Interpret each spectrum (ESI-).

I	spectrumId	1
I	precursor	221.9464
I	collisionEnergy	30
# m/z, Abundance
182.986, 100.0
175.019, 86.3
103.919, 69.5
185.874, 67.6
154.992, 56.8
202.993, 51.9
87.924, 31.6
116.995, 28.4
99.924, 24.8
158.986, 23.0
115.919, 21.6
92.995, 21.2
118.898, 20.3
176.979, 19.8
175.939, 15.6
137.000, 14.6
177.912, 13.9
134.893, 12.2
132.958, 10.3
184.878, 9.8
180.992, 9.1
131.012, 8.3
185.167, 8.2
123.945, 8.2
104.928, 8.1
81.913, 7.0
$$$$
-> Reads as inorganic or metal-containing ion. Retention 10.6 min.

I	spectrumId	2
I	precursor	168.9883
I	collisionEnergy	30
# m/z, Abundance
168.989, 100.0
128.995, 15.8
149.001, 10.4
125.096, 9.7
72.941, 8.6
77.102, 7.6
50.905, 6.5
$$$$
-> Reads as inorganic or metal-containing ion. This scan alone may not settle the call. Retention 10.6 min.

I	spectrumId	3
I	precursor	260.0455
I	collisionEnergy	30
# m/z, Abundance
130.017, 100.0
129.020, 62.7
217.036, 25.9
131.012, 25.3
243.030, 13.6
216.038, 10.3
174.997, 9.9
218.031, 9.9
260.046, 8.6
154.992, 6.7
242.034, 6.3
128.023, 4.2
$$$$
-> No confident formula. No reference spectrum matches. Retention 10.6 min.

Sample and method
Sample origin: Homo sapiens
Mass spectrometer: Agilent 6545 QTOF
Preparation in this study: Cells washed with PBS, extracted with ice-cold 80% methanol by freeze-thaw cycles, lyophilized; reversed-phase C18 LC with Agilent 6545 QTOF, m/z 100-1200, DDA MS/MS.
Genotype: KDM2B knockdown (shKDM2B)
Strain: MDA-MB-231
Extract: 80% methanol
Material: breast cancer cells
Run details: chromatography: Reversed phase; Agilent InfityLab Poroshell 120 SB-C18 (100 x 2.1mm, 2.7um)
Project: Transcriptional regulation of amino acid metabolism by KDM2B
